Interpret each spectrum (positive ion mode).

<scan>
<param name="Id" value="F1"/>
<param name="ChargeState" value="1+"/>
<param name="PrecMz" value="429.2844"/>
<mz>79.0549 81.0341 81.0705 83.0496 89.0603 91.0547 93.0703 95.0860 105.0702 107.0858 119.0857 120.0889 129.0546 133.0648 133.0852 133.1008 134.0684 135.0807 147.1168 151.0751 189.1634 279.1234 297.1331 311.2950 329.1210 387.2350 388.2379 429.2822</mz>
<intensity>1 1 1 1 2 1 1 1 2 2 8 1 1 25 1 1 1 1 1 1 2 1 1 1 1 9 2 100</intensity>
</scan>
Low-mass fragments fit 119.0857 C9H11+, 107.0858 C8H11+, 105.0702 C8H9+, 89.0603 C4H9O2+. It comes off at 270 s.

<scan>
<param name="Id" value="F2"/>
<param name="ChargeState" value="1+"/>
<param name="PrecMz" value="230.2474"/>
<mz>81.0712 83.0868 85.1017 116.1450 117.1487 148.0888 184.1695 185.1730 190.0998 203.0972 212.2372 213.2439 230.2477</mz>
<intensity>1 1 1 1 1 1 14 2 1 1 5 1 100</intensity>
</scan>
Tentative composition C14H32NO+. It comes off at 278 s.

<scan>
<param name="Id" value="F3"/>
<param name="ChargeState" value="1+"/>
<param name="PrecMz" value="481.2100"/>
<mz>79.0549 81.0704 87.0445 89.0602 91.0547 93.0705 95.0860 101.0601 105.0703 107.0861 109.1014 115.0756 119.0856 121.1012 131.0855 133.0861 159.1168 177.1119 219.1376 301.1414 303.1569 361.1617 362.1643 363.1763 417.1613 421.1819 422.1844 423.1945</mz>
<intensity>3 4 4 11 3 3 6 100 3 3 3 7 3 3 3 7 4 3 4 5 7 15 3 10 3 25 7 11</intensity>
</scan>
Low-mass fragments fit 95.0860 C7H11+, 89.0602 C4H9O2+. It comes off at 269 s.

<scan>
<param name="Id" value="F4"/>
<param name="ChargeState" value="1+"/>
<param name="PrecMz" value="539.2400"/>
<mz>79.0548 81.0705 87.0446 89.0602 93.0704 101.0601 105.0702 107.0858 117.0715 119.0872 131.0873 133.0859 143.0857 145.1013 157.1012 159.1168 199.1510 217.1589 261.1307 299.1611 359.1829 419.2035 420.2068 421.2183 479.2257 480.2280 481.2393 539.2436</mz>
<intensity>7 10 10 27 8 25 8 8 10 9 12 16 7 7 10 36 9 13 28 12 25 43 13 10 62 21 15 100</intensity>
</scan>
Low-mass fragments fit 159.1168 C12H15+, 157.1012 C12H13+, 145.1013 C11H13+, 143.0857 C11H11+, 107.0858 C8H11+, 105.0702 C8H9+, 93.0704 C7H9+, 89.0602 C4H9O2+, 87.0446 C4H7O2+, 81.0705 C6H9+, 79.0548 C6H7+. Possible markers: 89.0602 (polyethylene glycol unit). It comes off at 277 s.

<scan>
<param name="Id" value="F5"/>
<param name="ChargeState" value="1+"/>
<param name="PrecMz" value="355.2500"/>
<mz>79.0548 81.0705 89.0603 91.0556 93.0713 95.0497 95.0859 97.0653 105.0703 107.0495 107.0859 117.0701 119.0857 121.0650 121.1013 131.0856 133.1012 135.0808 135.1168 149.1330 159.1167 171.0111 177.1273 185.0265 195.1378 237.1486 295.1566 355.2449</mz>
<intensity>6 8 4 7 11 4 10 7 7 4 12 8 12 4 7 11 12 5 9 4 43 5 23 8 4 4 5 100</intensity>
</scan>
Low-mass fragments fit 149.1330 C11H17+, 135.1168 C10H15+, 131.0856 C10H11+, 121.1013 C9H13+, 119.0857 C9H11+, 117.0701 C9H9+, 107.0859 C8H11+, 105.0703 C8H9+, 95.0859 C7H11+, 93.0713 C7H9+, 91.0556 C7H7+, 89.0603 C4H9O2+, 81.0705 C6H9+, 79.0548 C6H7+. Possible markers: 91.0556 (benzyl or tropylium). Tentative formulas, best first: C19H36N2O2P+, score 0.31; C20H35O5+, score 0.14. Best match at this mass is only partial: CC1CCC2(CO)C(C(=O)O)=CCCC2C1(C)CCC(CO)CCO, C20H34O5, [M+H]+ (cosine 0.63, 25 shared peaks). It comes off at 266 s.

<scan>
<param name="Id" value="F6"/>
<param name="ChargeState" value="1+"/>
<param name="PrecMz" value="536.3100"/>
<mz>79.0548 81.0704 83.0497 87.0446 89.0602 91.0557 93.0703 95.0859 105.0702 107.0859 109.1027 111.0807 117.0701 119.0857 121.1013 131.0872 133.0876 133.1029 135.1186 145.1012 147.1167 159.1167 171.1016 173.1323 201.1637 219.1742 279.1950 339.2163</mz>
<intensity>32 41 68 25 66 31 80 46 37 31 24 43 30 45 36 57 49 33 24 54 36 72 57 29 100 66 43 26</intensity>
<annotation>"C6H7+" "C6H9+" "C5H7O+" "C4H7O2+" "C4H9O2+" "C7H7+" "C7H9+" "C7H11+" "C8H9+" "C8H11+" "C8H13+" "C7H11O+" "C9H9+" "C9H11+" "C9H13+" "" "" "" "" "C11H13+" "C11H15+" "C12H15+" "C9H15O3+" "C13H17+" "C15H21+" "C15H23O+" "C17H27O3+" "C19H31O5+"</annotation>
</scan>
Likely formula C25H42O11 ([M+NH4]+, ion C25H46NO11+). It comes off at 270 s.

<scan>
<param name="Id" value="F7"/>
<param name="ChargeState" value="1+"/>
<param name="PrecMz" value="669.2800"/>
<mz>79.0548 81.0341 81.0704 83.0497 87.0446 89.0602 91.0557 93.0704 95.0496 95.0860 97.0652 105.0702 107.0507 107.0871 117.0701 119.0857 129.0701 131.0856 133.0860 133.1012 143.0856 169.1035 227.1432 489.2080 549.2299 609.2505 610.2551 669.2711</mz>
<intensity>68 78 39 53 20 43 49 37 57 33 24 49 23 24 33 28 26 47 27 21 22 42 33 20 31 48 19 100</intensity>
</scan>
Low-mass fragments fit 143.0856 C11H11+, 131.0856 C10H11+, 129.0701 C10H9+, 119.0857 C9H11+, 117.0701 C9H9+, 105.0702 C8H9+, 95.0860 C7H11+, 93.0704 C7H9+, 91.0557 C7H7+, 89.0602 C4H9O2+, 87.0446 C4H7O2+, 81.0704 C6H9+, 79.0548 C6H7+. Possible markers: 91.0557 (benzyl or tropylium), 89.0602 (polyethylene glycol unit). It comes off at 263 s.

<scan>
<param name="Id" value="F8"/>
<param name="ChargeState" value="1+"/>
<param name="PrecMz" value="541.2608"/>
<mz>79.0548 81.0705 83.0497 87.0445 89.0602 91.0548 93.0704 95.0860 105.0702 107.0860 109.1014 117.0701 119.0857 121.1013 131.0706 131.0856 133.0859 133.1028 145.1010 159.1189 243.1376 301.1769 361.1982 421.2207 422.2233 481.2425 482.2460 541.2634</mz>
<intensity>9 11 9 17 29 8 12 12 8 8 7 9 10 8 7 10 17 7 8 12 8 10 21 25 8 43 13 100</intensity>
<annotation>"C6H7+" "C6H9+" "C5H7O+" "C4H7O2+" "C4H9O2+" "C7H7+" "C7H9+" "C7H11+" "C8H9+" "C8H11+" "C8H13+" "C9H9+" "C9H11+" "C9H13+" "C6H11O3+" "C10H11+" "" "" "C11H13+" "" "" "C17H26NaO3+" "C19H30NaO5+" "" "" "C23H38NaO9+" "" "C25H42NaO11+ precursor"</annotation>
</scan>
Likely formula C25H42O11 ([M+Na]+, ion C25H42NaO11+). Another ion of the same compound would help confirm this. It comes off at 269 s.

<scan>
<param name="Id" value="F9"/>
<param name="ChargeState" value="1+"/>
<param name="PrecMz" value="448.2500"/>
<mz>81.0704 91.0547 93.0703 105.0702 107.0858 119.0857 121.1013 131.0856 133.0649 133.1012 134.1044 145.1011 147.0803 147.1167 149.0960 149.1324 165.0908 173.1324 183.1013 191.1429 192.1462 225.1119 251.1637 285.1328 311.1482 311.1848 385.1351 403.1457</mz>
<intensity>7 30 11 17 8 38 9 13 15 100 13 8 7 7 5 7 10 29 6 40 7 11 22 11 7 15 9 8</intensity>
<annotation>"C6H9+" "C7H7+" "C7H9+" "C8H9+" "C8H11+" "C9H11+" "C9H13+" "C10H11+" "C9H9O+" "" "" "C11H13+" "C10H11O+" "C11H15+" "C10H13O+" "C11H17+" "C10H13O2+" "C13H17+" "C10H15O3+" "C13H19O+" "" "C12H17O4+" "C15H23O3+" "C14H21O6+" "" "C17H27O5+" "" ""</annotation>
</scan>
Likely formula C21H34O9 ([M+NH4]+, ion C21H38NO9+). A better scan would help confirm this. It comes off at 262 s.

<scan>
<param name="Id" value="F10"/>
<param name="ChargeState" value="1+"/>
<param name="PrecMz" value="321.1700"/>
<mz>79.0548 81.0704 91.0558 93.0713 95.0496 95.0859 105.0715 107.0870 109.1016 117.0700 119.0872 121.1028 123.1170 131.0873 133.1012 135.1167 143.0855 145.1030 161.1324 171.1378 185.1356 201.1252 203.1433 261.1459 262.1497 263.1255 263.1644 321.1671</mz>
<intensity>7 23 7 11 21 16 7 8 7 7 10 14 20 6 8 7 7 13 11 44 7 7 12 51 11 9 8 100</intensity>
<annotation>"C6H7+" "C6H9+" "" "C7H9+" "C6H7O+" "C7H11+" "" "C8H11+" "C8H13+" "C9H9+" "" "" "C9H15+" "" "" "C10H15+" "C11H11+" "" "C12H17+" "C10H19O2+" "" "C12H18NaO+" "C14H19O+" "C14H22NaO3+" "" "C13H20NaO4+" "" "C16H26NaO5+ precursor"</annotation>
</scan>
Tentative composition C16H26NaO5+. The call may need more than this one scan. It comes off at 267 s.

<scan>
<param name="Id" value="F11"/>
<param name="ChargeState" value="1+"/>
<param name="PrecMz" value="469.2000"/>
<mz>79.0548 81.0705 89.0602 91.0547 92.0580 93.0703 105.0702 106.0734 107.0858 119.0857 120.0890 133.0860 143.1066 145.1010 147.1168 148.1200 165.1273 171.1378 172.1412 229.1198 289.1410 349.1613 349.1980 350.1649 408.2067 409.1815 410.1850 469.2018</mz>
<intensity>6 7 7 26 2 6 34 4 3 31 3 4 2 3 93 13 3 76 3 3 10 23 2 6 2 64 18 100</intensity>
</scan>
Losses from the precursor: C2H4O2 to 409.1815. Low-mass fragments fit 147.1168 C11H15+, 119.0857 C9H11+, 105.0702 C8H9+, 93.0703 C7H9+, 91.0547 C7H7+, 89.0602 C4H9O2+, 81.0705 C6H9+, 79.0548 C6H7+. Possible markers: 91.0547 (benzyl or tropylium). It comes off at 271 s.

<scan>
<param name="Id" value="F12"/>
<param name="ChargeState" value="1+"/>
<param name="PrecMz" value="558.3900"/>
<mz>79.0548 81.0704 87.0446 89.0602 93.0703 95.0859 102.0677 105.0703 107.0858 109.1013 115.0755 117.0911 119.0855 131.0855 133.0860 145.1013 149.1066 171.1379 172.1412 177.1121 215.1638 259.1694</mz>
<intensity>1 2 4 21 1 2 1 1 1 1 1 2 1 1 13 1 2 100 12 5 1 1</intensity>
<annotation>"" "" "" "C4H9O2+" "" "" "" "" "" "" "" "" "" "" "" "" "" "C10H19O2+" "" "" "" ""</annotation>
</scan>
Likely CCCCCCCC(=O)OCCOCCOCCOCCOCCOCCOCCOCCOCCO (C26H52O11, [M+NH4]+). Likely class: Fatty Acyls. It comes off at 273 s.
Possible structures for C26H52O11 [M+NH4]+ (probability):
  CCCCCCCC(=O)OCCOCCOCCOCCOCCOCCOCCOCCOCCO (73%)
  CCCCC(CC)C(=O)OCCOCCOCCOCCOCCOCCOCCOCCOCCO (5%)
  not listed (22%)

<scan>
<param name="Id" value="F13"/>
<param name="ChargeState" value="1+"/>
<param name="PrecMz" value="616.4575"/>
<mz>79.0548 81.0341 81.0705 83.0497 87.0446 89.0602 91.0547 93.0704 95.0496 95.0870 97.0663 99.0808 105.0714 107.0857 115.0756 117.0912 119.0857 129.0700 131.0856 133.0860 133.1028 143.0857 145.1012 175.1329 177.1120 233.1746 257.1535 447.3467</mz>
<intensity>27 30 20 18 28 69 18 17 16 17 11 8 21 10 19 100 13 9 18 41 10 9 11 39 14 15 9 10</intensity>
<annotation>"C6H7+" "C5H5O+" "C6H9+" "C5H7O+" "C4H7O2+" "C4H9O2+" "C7H7+" "C7H9+" "C6H7O+" "C7H11+" "C6H9O+" "C6H11O+" "C8H9+" "C8H11+" "C6H11O2+" "C6H13O2+" "C9H11+" "C10H9+" "C10H11+" "" "" "C11H11+" "C11H13+" "C9H19O3+" "" "C12H25O4+" "C17H21O2+" ""</annotation>
</scan>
[M+NH4]+ of C30H62O11; probably PPG (10), CC(O)COC(C)COC(C)COC(C)COC(C)COC(C)COC(C)COC(C)COC(C)COC(C)CO or a near isomer. A better scan would help confirm this. It comes off at 272 s.
Possible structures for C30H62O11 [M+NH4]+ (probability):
  PPG (10), CC(O)COC(C)COC(C)COC(C)COC(C)COC(C)COC(C)COC(C)COC(C)COC(C)CO (34%)
  CC(O)COC(C)COC(C)COC(C)COC(C)COCC(C)OCC(C)OCC(C)OCC(C)OCC(C)O (7%)
  not listed (59%)

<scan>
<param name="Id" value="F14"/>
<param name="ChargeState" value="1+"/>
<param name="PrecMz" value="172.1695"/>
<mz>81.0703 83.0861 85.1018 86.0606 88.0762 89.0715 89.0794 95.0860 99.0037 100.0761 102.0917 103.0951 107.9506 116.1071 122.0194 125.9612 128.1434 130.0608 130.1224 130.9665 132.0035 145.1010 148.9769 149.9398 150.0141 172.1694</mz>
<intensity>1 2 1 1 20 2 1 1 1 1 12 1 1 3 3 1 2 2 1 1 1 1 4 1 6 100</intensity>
<annotation>"" "C6H11+" "" "" "C4H10NO+" "" "" "C7H11+" "" "" "C5H12NO+" "" "" "C6H14NO+" "" "" "C8H18N+" "" "" "" "" "" "" "" "" "C10H22NO+ precursor"</annotation>
</scan>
Likely formula C10H21NO ([M+H]+, ion C10H22NO+). A better scan would help confirm this. It comes off at 266 s.
Possible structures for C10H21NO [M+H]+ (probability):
  Decanamide, CCCCCCCCCC(N)=O (13%)
  N,7-dimethyloctanamide, CNC(=O)CCCCCC(C)C (4%)
  not listed (83%)

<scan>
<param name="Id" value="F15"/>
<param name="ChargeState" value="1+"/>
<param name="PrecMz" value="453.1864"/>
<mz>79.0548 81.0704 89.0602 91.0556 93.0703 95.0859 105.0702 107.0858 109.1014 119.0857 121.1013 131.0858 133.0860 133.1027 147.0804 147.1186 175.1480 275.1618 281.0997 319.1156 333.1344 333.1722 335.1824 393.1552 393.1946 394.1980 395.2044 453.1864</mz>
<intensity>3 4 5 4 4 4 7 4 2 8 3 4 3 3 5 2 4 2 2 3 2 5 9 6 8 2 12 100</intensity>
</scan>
Low-mass fragments fit 131.0858 C10H11+, 121.1013 C9H13+, 119.0857 C9H11+, 109.1014 C8H13+, 107.0858 C8H11+, 105.0702 C8H9+, 95.0859 C7H11+, 93.0703 C7H9+, 91.0556 C7H7+, 89.0602 C4H9O2+, 81.0704 C6H9+, 79.0548 C6H7+. Possible markers: 91.0556 (benzyl or tropylium), 89.0602 (polyethylene glycol unit). It comes off at 268 s.

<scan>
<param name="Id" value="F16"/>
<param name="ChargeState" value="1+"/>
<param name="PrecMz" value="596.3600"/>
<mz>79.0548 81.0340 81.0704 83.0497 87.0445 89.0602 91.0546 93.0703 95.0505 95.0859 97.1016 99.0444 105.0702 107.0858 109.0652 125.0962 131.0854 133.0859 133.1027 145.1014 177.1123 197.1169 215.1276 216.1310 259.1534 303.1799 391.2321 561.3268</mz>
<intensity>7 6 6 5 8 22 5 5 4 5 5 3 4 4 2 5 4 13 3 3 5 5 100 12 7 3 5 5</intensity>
<annotation>"C6H7+" "C5H5O+" "C6H9+" "C5H7O+" "C4H7O2+" "C4H9O2+" "C7H7+" "C7H9+" "" "C7H11+" "C7H13+" "" "C8H9+" "C8H11+" "" "C8H13O+" "C10H11+" "" "" "" "" "C11H17O3+" "C11H19O4+" "" "C13H23O5+" "" "C19H35O8+" "C28H49O11+"</annotation>
</scan>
Likely formula C28H50O12 ([M+NH4]+, ion C28H54NO12+). It comes off at 264 s.
Possible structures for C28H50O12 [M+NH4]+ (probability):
  O=C(O)CCCCCCCC(=O)OCCOCCOCCOCCOCCOC(=O)CCCCCCCC(=O)O (in silico) (10%)
  not listed (90%)

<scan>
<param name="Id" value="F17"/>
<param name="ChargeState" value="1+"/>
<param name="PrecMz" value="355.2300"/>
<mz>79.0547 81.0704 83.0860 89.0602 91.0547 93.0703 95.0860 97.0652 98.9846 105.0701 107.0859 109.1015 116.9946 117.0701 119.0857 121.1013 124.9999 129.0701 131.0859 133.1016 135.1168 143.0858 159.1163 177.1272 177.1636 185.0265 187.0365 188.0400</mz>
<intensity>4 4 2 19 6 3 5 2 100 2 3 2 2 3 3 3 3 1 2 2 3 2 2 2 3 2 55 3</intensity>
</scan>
Low-mass fragments fit 91.0547 C7H7+, 89.0602 C4H9O2+. Possible markers: 89.0602 (polyethylene glycol unit). It comes off at 278 s.

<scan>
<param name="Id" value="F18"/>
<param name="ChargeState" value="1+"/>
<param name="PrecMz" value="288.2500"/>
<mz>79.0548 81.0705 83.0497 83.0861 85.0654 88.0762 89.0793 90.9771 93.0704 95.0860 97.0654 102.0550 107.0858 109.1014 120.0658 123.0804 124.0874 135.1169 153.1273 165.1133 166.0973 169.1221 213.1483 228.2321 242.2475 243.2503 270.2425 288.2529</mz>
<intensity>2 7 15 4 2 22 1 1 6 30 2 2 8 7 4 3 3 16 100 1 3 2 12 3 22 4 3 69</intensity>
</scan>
Low-mass fragments fit 88.0762 C4H10NO+, 81.0705 C6H9+. It comes off at 265 s.

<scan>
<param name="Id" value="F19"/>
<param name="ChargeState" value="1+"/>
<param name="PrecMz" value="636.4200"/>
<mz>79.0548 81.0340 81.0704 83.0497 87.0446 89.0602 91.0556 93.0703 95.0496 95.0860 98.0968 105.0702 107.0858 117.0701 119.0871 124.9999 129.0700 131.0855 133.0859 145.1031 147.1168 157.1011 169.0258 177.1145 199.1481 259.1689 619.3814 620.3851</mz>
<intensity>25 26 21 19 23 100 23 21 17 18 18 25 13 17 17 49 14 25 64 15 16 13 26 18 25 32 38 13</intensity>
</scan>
Low-mass fragments fit 147.1168 C11H15+, 131.0855 C10H11+, 129.0700 C10H9+, 119.0871 C9H11+, 117.0701 C9H9+, 107.0858 C8H11+, 105.0702 C8H9+, 98.0968 C6H12N+, 95.0860 C7H11+, 93.0703 C7H9+, 91.0556 C7H7+, 89.0602 C4H9O2+, 87.0446 C4H7O2+, 81.0704 C6H9+, 79.0548 C6H7+. Possible markers: 91.0556 (benzyl or tropylium), 89.0602 (polyethylene glycol unit). Tentative formulas, best first: C32H63NO9P+, score 0.12. It comes off at 281 s.

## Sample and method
Organism: Homo sapiens
Instrument: Q Exactive
Preparation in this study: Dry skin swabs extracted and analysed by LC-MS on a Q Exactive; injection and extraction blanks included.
Time: 6 days since placement
Clinical group: post rupture
Material: skin swab, left hip (dry swab)
Study: Swabs from Forensics Body Decomposition Project
Keywords: Corpse, Swab, Decomposition
